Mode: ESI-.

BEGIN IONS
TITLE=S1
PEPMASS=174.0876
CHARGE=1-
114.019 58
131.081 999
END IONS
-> [M-H]- of C6H13N3O3, probably Citrulline, NC(=O)NCCCC(N)C(=O)O. Likely class: Carboxylic acids and derivatives. Estimated probability 0.78. Eluted at 8.8 min. Energy setting: 30.
Candidates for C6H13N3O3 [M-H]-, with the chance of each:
  78% Citrulline, NC(=O)NCCCC(N)C(=O)O
  22% none of these

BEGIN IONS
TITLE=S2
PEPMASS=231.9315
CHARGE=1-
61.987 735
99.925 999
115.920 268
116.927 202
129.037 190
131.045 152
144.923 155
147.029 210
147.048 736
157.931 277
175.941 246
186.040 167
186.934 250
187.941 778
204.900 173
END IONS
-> Reads as inorganic or metal-containing ion. Estimated probability 0.80. Eluted at 8.8 min. Energy setting: 30.

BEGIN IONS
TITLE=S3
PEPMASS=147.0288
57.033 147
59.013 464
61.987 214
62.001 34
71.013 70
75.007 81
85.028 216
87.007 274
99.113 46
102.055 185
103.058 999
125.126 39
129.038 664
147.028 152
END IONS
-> Composition C5H7O5-; not identified further. Some main peaks are unassigned, so the spectrum may be mixed. The spectrum may be mixed. Eluted at 8.7 min. Energy setting: 30.

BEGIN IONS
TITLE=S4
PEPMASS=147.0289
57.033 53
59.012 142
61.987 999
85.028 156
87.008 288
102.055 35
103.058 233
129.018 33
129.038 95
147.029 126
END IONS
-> Composition C5H7O5-; not identified further. This scan alone may not settle the call. Some main peaks are unassigned, so the spectrum may be mixed. The spectrum may be mixed. Eluted at 8.8 min. Energy setting: 30.

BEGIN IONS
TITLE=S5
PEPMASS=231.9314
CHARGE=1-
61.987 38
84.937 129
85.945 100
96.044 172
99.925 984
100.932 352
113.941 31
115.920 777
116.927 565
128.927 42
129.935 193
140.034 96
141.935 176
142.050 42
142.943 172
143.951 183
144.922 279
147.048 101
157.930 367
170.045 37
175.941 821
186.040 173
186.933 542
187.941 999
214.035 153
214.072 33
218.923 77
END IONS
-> Reads as inorganic or metal-containing ion. Estimated probability 0.80. Eluted at 8.7 min. Energy setting: 30.

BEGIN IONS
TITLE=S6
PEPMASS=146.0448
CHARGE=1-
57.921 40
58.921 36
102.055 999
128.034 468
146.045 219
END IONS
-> Tentative composition C5H8NO4-. Estimated probability 0.84. Eluted at 8.9 min. Energy setting: 30.

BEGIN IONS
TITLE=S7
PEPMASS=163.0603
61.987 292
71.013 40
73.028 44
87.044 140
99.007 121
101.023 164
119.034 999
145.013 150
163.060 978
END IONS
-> Tentative composition C6H11O5-. Estimated probability 0.83. Eluted at 8.9 min. Energy setting: 30.

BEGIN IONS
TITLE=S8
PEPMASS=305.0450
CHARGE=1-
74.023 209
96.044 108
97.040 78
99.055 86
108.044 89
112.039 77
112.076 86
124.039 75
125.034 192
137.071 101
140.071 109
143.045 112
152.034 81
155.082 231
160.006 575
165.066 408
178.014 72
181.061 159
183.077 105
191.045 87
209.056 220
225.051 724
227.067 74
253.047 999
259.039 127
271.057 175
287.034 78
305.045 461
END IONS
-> Tentative composition C10H13N2O7S-. Estimated probability 0.81. Eluted at 8.7 min. Energy setting: 30.

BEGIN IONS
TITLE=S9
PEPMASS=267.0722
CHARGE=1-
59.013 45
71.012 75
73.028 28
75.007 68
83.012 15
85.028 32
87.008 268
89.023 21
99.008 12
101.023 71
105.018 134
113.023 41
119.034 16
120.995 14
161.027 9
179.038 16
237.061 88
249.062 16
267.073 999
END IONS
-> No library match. Candidate ion formulas, none certain: C10H11N4O5-, score 0.19; C10H19O4S2-, score 0.17. Neutral losses: C6H10O5 to 105.018, C6H12O6 to 87.008. Fragments with one fitting formula: 105.018 C3H5O4-, 87.008 C3H3O3-, 71.012 C3H3O2-. Eluted at 8.7 min. Energy setting: 30.

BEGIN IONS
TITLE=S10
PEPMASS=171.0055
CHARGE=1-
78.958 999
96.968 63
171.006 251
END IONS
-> [M-H]- of C3H9O6P; best candidate, uncertain: Glycerol 3-phosphate, O=P(O)(O)OCC(O)CO. Estimated probability 0.53. Eluted at 8.9 min. Energy setting: 30.
Candidates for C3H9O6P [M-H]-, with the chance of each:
  53% Glycerol 3-phosphate, O=P(O)(O)OCC(O)CO
  23% Glycerol 2-phosphate, O=P(O)(O)OC(CO)CO
  24% none of these

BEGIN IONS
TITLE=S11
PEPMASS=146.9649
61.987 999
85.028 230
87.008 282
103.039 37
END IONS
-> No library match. Formula: undetermined. Eluted at 8.9 min. Energy setting: 30.

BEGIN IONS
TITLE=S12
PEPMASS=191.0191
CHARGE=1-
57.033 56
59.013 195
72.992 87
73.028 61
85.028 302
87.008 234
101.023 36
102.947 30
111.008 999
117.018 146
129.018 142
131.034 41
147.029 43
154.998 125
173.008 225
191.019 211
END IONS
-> Likely Citric acid, O=C(O)CC(O)(CC(=O)O)C(=O)O or a close isomer (C6H8O7, [M-H]-). Estimated probability 0.79. Eluted at 8.8 min. Energy setting: 30.
Candidates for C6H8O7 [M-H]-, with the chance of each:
  45% Citric acid, O=C(O)CC(O)(CC(=O)O)C(=O)O
  55% none of these

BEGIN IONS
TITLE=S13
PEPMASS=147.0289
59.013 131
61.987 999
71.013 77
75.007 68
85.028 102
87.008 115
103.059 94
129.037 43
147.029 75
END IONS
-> Composition C5H7O5-; not identified further. Some main peaks are unassigned, so the spectrum may be mixed. The spectrum may be mixed. Eluted at 8.9 min. Energy setting: 30.

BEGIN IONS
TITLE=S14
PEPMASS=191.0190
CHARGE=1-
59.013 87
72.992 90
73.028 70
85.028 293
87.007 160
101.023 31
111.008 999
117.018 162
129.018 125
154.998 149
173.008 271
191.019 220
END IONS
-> Likely Citric acid, O=C(O)CC(O)(CC(=O)O)C(=O)O or a close isomer (C6H8O7, [M-H]-). Likely class: Carboxylic acids and derivatives. Estimated probability 0.79. Eluted at 8.9 min. Energy setting: 30.
Candidates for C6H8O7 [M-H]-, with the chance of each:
  45% Citric acid, O=C(O)CC(O)(CC(=O)O)C(=O)O
  55% none of these

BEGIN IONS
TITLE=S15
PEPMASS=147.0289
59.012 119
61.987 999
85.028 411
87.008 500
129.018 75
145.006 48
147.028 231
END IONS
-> Composition C5H7O5-; not identified further. Estimated probability 0.92. The spectrum may be mixed. Eluted at 8.9 min. Energy setting: 30.

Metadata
Organism or sample type: Arabidopsis thaliana
MS platform: Thermo Q Exactive HF hybrid Orbitrap
Preparation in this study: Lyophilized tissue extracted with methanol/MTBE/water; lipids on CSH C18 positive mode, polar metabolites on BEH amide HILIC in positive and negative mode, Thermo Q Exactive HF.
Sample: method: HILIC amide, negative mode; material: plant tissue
Title: Arabidopsis Nit1 knockout metabolomics
Accession: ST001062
